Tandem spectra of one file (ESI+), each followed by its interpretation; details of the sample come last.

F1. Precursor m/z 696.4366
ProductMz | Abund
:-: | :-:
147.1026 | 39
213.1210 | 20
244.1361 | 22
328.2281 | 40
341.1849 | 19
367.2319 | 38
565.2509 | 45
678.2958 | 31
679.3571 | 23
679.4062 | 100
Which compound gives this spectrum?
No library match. No formula scored well. Fragments with one fitting formula: 147.1026 C7H15O3+. Observed at 700 s.

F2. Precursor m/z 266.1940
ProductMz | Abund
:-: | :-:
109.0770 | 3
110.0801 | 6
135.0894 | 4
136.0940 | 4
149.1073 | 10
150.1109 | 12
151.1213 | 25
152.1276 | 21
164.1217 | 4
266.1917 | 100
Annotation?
The ion is C15H25N2O2+. What was isolated is the M+1 isotope of that ion. Observed at 702 s.

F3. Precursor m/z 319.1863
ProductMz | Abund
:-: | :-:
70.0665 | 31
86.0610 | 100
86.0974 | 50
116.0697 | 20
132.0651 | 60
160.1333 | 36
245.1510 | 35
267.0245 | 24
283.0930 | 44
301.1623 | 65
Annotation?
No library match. No formula scored well. Fragments with one fitting formula: 132.0651 C5H10NO3+, 86.0974 C5H12N+, 86.0610 C4H8NO+. Commonly read as 86.0974 (leucine or isoleucine immonium), though other structures fit. Observed at 702 s.

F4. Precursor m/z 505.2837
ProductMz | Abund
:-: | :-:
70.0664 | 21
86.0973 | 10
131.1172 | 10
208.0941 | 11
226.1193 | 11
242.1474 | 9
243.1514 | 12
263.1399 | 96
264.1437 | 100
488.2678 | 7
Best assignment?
C25H38N5O6+; most likely C25H37N5O6 as [M+H]+. No structure assigned. What was isolated is the M+1 isotope of that ion. Confidence 0.89. Observed at 702 s.

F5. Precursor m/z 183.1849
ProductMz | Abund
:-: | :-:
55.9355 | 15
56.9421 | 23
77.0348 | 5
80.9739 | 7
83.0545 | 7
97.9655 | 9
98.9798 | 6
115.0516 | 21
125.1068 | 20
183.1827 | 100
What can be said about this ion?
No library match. No formula scored well. Fragments with one fitting formula: 125.1068 C7H13N2+. Observed at 703 s.

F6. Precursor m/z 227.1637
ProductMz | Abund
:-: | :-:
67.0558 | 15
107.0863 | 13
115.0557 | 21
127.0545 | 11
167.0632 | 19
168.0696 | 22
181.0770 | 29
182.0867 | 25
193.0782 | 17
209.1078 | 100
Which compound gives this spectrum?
Tentative composition C13H23O3+. Much of the strong signal is not assigned to this ion. Observed at 703 s.

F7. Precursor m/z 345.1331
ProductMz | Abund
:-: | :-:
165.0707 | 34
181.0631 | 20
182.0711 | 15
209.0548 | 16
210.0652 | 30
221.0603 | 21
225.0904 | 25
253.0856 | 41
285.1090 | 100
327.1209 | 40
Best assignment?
Tentative composition C19H21O6+. A better scan would help confirm this. Observed at 703 s.

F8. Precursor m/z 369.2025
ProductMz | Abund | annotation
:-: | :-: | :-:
155.0833 | 31 | 
156.0806 | 31 | C11H10N+
158.0966 | 17 | C11H12N+
167.0724 | 13 | C12H9N+•
168.0830 | 18 | 
196.0759 | 19 | C13H10NO+
310.1559 | 87 | C18H20N3O2+
335.1557 | 12 | 
352.1751 | 13 | C19H22N5O2+
369.2041 | 100 | C19H25N6O2+ precursor
What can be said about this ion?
Tentative composition C19H25N6O2+. Confidence 0.51. Observed at 703 s.

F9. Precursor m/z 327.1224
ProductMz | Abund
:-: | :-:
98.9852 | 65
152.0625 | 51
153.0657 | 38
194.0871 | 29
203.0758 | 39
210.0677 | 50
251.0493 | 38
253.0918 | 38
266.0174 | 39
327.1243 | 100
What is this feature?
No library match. No formula scored well. Observed at 704 s.

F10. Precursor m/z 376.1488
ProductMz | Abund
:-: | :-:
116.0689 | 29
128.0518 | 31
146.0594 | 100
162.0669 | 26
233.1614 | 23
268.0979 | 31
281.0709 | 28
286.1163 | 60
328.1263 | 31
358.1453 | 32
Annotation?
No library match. No formula scored well. Observed at 704 s.

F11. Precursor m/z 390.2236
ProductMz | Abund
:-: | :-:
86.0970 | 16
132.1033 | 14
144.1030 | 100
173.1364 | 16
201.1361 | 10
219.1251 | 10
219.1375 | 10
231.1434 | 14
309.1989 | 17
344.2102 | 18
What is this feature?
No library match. No formula scored well. Fragments with one fitting formula: 144.1030 C7H14NO2+, 86.0970 C5H12N+. Commonly read as 86.0970 (leucine or isoleucine immonium), though other structures fit. Observed at 704 s.

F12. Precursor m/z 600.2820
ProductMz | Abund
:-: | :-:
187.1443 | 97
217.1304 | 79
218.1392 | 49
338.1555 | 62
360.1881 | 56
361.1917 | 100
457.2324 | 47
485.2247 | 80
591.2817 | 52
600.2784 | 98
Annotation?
Tentative composition C29H39N6O8+. What was isolated is the M+1 isotope of that ion. Confidence 0.51. Observed at 705 s.

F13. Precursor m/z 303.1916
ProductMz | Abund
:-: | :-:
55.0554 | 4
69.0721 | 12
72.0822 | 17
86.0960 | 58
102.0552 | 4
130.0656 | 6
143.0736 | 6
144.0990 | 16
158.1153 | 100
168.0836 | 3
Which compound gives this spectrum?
Tentative composition C14H27N2O5+. Another ion of the same compound would help confirm this. Much of the strong signal is not assigned to this ion. Observed at 706 s.

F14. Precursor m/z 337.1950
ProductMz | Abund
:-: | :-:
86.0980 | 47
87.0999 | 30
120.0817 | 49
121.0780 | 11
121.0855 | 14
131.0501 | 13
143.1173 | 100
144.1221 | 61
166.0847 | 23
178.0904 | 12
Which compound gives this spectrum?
The ion is C17H26N3O4+. What was isolated is the M+1 isotope of that ion. Observed at 706 s.

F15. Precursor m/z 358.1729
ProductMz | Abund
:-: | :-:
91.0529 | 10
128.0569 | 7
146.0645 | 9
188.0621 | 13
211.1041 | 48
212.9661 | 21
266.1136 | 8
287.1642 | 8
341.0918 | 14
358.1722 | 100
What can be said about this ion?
The ion is C17H25N3NaO4+. Another ion of the same compound would help confirm this. Observed at 706 s.

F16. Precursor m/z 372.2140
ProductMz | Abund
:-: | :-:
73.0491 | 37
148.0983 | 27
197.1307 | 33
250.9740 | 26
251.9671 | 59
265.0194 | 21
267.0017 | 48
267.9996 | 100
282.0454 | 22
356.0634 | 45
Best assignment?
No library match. No formula scored well. Observed at 706 s.

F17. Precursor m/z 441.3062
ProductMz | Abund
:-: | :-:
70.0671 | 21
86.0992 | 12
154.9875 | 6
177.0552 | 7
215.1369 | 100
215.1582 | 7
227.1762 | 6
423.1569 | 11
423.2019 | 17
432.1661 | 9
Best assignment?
The ion is C22H41N4O5+. A better scan would help confirm this. Observed at 706 s.

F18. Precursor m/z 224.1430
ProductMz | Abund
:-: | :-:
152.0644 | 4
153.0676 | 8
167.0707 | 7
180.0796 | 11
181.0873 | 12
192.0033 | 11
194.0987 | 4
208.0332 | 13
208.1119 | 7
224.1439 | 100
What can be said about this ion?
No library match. No formula scored well. Observed at 707 s.

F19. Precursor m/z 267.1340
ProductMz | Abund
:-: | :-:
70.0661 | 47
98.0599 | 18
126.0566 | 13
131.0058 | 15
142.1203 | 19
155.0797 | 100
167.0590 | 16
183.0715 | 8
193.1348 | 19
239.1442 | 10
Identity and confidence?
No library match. No formula scored well. Neutral losses: C2H2O3 to 193.1348. Fragments with one fitting formula: 70.0661 C4H8N+. Commonly read as 70.0661 (proline immonium), though other structures fit. Observed at 707 s.

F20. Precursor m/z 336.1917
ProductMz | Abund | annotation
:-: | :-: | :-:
69.0743 | 7 | 
75.0578 | 15 | 
86.0974 | 56 | C5H12N+
93.0713 | 4 | 
103.0576 | 4 | 
120.0816 | 44 | C8H10N+
131.0511 | 4 | 
143.1172 | 100 | C7H15N2O+
166.0856 | 22 | C9H12NO2+
171.1120 | 12 | C8H15N2O2+
Identity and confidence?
Tentatively Gly-Leu-Phe, CC(C)CC(NC(=O)CN)C(=O)NC(Cc1ccccc1)C(=O)O or a related isomer (C17H25N3O4, [M+H]+). Confidence 0.52. Observed at 707 s.
Ranked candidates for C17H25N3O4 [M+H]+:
Gly-Ile-Phe, CCC(C)C(NC(=O)CN)C(=O)NC(Cc1ccccc1)C(=O)O 0.22
Gly-Leu-Phe, CC(C)CC(NC(=O)CN)C(=O)NC(Cc1ccccc1)C(=O)O 0.19
not listed 0.59

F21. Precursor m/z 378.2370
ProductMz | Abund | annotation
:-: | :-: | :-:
86.0954 | 51 | 
120.0814 | 100 | C8H10N+
219.1470 | 25 | 
233.1651 | 54 | C14H21N2O+
259.1582 | 13 | C16H21NO2+•
261.1537 | 40 | 
265.1672 | 17 | C15H23NO3+•
281.1646 | 13 | C18H21N2O+
289.1767 | 13 | 
360.2006 | 20 | 
Identity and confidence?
Tentatively Ile-Phe-Val, CCC(C)C(N)C(=O)NC(Cc1ccccc1)C(=O)NC(C(=O)O)C(C)C or a related isomer (C20H31N3O4, [M+H]+). Confidence 0.52. Observed at 708 s.
Ranked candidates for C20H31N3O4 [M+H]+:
Ile-Phe-Val, CCC(C)C(N)C(=O)NC(Cc1ccccc1)C(=O)NC(C(=O)O)C(C)C 0.32
not listed 0.68

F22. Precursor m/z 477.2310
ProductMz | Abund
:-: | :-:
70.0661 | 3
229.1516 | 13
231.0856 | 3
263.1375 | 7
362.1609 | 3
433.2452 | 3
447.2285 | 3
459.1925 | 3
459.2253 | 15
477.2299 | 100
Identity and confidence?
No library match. No formula scored well. Neutral losses: CO2 to 433.2452. Fragments with one fitting formula: 70.0661 C4H8N+. Commonly read as 70.0661 (proline immonium), though other structures fit. Observed at 708 s.

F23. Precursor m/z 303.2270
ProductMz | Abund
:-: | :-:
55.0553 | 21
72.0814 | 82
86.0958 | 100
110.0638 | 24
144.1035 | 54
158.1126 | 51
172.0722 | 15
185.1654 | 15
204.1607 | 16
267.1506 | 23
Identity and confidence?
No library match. No formula scored well. Fragments with one fitting formula: 86.0958 C5H12N+, 72.0814 C4H10N+, 55.0553 C4H7+. Commonly read as 86.0958 (leucine or isoleucine immonium), though other structures fit. Observed at 709 s.

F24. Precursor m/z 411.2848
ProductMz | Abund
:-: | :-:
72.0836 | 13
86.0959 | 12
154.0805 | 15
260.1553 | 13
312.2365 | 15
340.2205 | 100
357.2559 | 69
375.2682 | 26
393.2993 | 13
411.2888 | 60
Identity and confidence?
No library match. No formula scored well. Neutral losses: 3 H2O to 357.2559. Fragments with one fitting formula: 86.0959 C5H12N+. Observed at 709 s.

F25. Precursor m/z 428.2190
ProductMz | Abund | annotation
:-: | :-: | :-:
70.0667 | 19 | 
72.0798 | 23 | C4H10N+
86.0959 | 30 | C5H12N+
136.0752 | 100 | C8H10NO+
182.0846 | 15 | C12H10N2+•
214.1094 | 16 | C13H14N2O+•
235.1413 | 66 | 
253.0839 | 17 | C11H13N2O5+
263.1533 | 17 | C18H19N2+
285.1768 | 18 | 
Identity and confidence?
Tentatively Tyr-Val-Phe, CC(C)C(NC(=O)C(N)Cc1ccc(O)cc1)C(=O)NC(Cc1ccccc1)C(=O)O or a related isomer (C23H29N3O5, [M+H]+). Class: Carboxylic acids and derivatives. Confidence 0.67. Observed at 709 s.
Ranked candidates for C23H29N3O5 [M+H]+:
Tyr-Val-Phe, CC(C)C(NC(=O)C(N)Cc1ccc(O)cc1)C(=O)NC(Cc1ccccc1)C(=O)O 0.67
not listed 0.33

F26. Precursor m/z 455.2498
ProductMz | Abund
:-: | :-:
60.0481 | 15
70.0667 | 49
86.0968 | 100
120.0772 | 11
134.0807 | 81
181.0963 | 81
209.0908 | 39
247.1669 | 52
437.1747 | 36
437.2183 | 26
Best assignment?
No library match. No formula scored well. Fragments with one fitting formula: 134.0807 C5H12NO3+, 86.0968 C5H12N+. Commonly read as 86.0968 (leucine or isoleucine immonium), though other structures fit. Observed at 709 s.

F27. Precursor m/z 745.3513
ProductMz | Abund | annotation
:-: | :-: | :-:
258.1075 | 8 | 
263.1396 | 23 | C14H19N2O3+
337.1581 | 6 | 
360.1920 | 100 | 
369.1440 | 8 | 
466.1975 | 17 | C25H28N3O6+
563.2416 | 4 | 
710.3076 | 4 | 
728.2990 | 20 | 
728.3265 | 37 | C34H46N7O11+
Which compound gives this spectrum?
C34H49N8O11+; most likely C34H45N7O11 as [M+NH4]+. No structure assigned. Class: Polypeptides. Confidence 0.86. Observed at 710 s.

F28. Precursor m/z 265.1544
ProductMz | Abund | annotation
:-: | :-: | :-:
72.0837 | 2 | 
77.0400 | 7 | 
91.0544 | 6 | C7H7+
93.0698 | 2 | 
103.0543 | 20 | C8H7+
118.0668 | 3 | 
120.0799 | 100 | C8H10N+
151.1196 | 2 | 
177.0580 | 2 | 
192.0167 | 2 | 
Which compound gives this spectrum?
Tentatively Phenylalanylvaline, CC(C)C(NC(=O)C(N)Cc1ccccc1)C(=O)O or a related isomer (C14H20N2O3, [M+H]+). Class: Carboxylic acids and derivatives. Confidence 0.58. Observed at 710 s.
Ranked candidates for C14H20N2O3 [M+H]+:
Phenylalanylvaline, CC(C)C(NC(=O)C(N)Cc1ccccc1)C(=O)O 0.58
not listed 0.42

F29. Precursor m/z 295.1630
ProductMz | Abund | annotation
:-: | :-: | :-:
73.0478 | 6 | 
111.0506 | 28 | 
120.0788 | 55 | C6H11NNa+
154.0927 | 33 | 
182.0806 | 100 | C9H12NO3+
183.1143 | 36 | 
196.0855 | 38 | 
224.0781 | 60 | 
277.1102 | 45 | 
What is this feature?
C13H24N2NaO4+; most likely C13H24N2O4 as [M+Na]+. No structure assigned. Class: Carboxylic acids and derivatives. A better scan would help confirm this. Confidence 0.82. Observed at 710 s.

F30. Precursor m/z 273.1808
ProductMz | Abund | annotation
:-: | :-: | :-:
55.0564 | 16 | 
72.0822 | 100 | 
86.0974 | 59 | C5H12N+
91.0548 | 98 | C7H7+
114.0909 | 42 | C6H12NO+
132.1008 | 11 | 
142.0810 | 9 | 
155.0314 | 8 | 
188.0152 | 20 | 
211.0856 | 11 | 
What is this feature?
C13H25N2O4+; most likely C13H24N2O4 as [M+H]+. No structure assigned. Class: Carboxylic acids and derivatives. A better scan would help confirm this. Confidence 0.89. Observed at 711 s.

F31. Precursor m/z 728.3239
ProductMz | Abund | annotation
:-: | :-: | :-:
70.0671 | 4 | 
241.0769 | 6 | 
258.1067 | 8 | 
263.1377 | 47 | 
337.1473 | 10 | 
360.1906 | 100 | 
369.1378 | 14 | 
466.1913 | 17 | 
710.3155 | 4 | C34H44N7O10+
728.3254 | 33 | C34H46N7O11+ precursor
Annotation?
C34H46N7O11+; most likely C34H45N7O11 as [M+H]+. No structure assigned. Confidence 0.81. Observed at 712 s.

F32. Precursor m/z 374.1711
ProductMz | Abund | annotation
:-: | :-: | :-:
70.0677 | 65 | 
84.0451 | 19 | C4H6NO+
91.0556 | 8 | 
103.0550 | 13 | C8H7+
116.0710 | 100 | C5H10NO2+
120.0810 | 96 | C8H10N+
186.0940 | 30 | 
231.1125 | 80 | C13H15N2O2+
259.1228 | 9 | C18H15N2+
374.1669 | 11 | 
What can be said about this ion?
Tentatively O=C1CCC(C(=O)NC(Cc2ccccc2)C(=O)N2CCCC2C(=O)O)N1 or a related isomer (C19H23N3O5, [M+H]+). Confidence 0.59. Observed at 712 s.
Ranked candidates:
O=C1CCC(C(=O)NC(Cc2ccccc2)C(=O)N2CCCC2C(=O)O)N1 as [M+H]+ 0.59
Glu-Phe-Pro, NC(CCC(=O)O)C(=O)NC(Cc1ccccc1)C(=O)N1CCCC1C(=O)O as [M+H-H2O]+ 0.08
not listed 0.33

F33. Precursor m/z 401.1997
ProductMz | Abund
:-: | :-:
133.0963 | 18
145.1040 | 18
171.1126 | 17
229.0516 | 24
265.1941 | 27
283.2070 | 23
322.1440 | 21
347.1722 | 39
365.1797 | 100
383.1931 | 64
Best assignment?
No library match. No formula scored well. Neutral losses: 2 H2O to 365.1797. Fragments with one fitting formula: 133.0963 C5H13N2O2+. Observed at 714 s.

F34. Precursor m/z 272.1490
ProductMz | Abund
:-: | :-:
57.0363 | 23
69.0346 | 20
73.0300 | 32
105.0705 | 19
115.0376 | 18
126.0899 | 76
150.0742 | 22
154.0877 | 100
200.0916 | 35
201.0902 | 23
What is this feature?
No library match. No formula scored well. Fragments with one fitting formula: 105.0705 C8H9+, 69.0346 C4H5O+. Observed at 716 s.

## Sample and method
Source given for the study: vinegar
Acquired on: Agilent 5977B,  TripleTOF5600
Material: commercial vinegar
Study: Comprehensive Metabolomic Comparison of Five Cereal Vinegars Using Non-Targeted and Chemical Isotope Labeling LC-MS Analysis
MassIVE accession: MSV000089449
